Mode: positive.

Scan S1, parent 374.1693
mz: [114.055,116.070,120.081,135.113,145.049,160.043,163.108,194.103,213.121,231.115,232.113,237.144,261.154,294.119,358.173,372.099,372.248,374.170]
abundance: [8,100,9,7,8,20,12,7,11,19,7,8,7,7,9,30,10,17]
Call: Ion C19H24N3O5+, likely [M+H]+ of C19H23N3O5; structure open. A better scan would help confirm this. (p = 0.78). Retention time: 178 s.
Structure candidates for C19H23N3O5 [M+H]+, most likely first: O=C1CCC(C(=O)NC(Cc2ccccc2)C(=O)N2CCCC2C(=O)O)N1: 14%; C=C(NC(C)=O)C(=O)NC(Cc1ccccc1)C(=O)N1CCCC1C(=O)O (in silico): 3%; O=C(NC(Cc1ccc(O)cc1)C(=O)N1CCCC1C(=O)O)C1C=CCN1 (in silico): 3%; not listed: 80%

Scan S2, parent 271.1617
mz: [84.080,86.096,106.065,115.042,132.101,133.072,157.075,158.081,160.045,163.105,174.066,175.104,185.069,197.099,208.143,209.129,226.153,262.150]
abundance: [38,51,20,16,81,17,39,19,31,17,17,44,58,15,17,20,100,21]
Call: Small ions: 86.096 C5H12N+, 84.080 C5H10N+. Often a marker: 86.096 (leucine or isoleucine immonium), 84.080 (lysine or pipecolate immonium); isomers are possible. No confident formula. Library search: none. Retention time: 201 s.

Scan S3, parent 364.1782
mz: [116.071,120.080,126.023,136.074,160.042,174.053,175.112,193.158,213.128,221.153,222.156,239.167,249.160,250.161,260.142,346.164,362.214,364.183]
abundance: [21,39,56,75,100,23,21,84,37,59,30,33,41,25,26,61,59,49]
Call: Small ions: 116.071 C5H10NO2+. No confident formula. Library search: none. Retention time: 180 s.

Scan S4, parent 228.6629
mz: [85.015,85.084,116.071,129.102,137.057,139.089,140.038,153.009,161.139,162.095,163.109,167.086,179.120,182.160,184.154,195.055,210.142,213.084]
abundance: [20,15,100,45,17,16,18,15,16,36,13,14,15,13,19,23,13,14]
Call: No confident formula. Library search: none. Retention time: 178 s.

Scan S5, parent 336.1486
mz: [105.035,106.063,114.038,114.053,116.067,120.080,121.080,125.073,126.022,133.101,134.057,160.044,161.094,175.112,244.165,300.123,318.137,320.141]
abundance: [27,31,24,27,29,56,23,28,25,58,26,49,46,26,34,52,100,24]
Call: Neutral losses: H2O to 318.137. Small ions: 133.101 C10H13+. No confident formula. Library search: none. Retention time: 191 s.

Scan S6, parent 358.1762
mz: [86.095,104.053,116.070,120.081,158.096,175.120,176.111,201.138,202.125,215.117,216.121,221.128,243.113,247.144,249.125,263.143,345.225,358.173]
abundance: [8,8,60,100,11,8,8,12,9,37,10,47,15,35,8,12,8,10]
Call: Small ions: 116.070 C5H10NO2+, 86.095 C5H12N+. Tentative formulas, best first: C19H24N3O4+ (80% of fragment height). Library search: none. Retention time: 156 s.

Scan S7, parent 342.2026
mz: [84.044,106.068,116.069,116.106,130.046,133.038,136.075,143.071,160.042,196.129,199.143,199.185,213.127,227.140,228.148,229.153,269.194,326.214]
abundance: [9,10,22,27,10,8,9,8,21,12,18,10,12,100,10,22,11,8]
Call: Small ions: 116.069 C5H10NO2+. Tentative formulas, best first: C16H28N3O5+ (70% of fragment height). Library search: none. Retention time: 171 s.

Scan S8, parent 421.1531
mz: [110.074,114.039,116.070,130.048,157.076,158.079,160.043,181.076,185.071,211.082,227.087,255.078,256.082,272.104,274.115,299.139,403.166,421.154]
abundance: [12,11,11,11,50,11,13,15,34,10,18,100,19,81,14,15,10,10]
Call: Small ions: 116.070 C5H10NO2+. Tentative formulas, best first: C19H25N4O5S+ (96% of fragment height). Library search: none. Retention time: 193 s.

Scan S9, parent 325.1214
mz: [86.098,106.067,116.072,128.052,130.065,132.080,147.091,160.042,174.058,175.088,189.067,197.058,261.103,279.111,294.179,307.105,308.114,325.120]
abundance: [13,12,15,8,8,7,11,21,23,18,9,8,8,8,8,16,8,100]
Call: Neutral losses: CH2O2 + H2O to 261.103. Best ion formula, uncertain: C15H21N2O4S+. (p = 0.75). Retention time: 157 s.

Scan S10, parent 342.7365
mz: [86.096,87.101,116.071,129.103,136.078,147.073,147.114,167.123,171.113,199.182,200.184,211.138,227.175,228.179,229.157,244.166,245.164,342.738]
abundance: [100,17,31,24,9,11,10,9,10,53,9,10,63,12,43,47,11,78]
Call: Small ions: 116.071 C5H10NO2+, 86.096 C5H12N+. Often a marker: 86.096 (leucine or isoleucine immonium); isomers are possible. No confident formula. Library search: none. Retention time: 161 s.

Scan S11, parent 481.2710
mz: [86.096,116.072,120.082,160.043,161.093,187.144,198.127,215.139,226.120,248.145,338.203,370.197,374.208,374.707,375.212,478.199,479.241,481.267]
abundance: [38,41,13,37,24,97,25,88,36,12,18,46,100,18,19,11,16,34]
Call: Small ions: 116.072 C5H10NO2+, 86.096 C5H12N+. Often a marker: 86.096 (leucine or isoleucine immonium); isomers are possible. No confident formula. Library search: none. Retention time: 175 s.

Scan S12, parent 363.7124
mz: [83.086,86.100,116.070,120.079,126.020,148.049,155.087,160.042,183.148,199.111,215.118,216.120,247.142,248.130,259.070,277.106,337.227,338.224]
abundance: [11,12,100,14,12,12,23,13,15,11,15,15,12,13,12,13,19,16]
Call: Small ions: 116.070 C5H10NO2+, 83.086 C6H11+. No confident formula. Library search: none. Retention time: 220 s.

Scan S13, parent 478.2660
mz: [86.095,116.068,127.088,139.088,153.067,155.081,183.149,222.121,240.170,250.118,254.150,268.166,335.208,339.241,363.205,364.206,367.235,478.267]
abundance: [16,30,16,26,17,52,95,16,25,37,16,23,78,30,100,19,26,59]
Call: Ion C23H36N5O6+, likely [M+H]+ of C23H35N5O6; structure open. A better scan would help confirm this. (p = 0.73). Retention time: 151 s.

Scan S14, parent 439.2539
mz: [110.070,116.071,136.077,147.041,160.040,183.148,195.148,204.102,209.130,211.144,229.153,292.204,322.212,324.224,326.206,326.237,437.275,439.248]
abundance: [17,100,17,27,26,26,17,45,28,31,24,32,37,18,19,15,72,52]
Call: Small ions: 116.071 C5H10NO2+. No confident formula. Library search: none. Retention time: 179 s.

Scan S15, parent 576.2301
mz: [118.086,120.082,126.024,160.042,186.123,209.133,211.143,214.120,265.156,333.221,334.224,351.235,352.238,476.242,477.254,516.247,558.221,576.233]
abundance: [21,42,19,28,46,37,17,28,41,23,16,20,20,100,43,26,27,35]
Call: Neutral losses: H2O to 558.221. Small ions: 118.086 C5H12NO2+. No confident formula. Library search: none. Retention time: 194 s.

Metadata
Species: Mus musculus
Acquired on: maXis
Preparation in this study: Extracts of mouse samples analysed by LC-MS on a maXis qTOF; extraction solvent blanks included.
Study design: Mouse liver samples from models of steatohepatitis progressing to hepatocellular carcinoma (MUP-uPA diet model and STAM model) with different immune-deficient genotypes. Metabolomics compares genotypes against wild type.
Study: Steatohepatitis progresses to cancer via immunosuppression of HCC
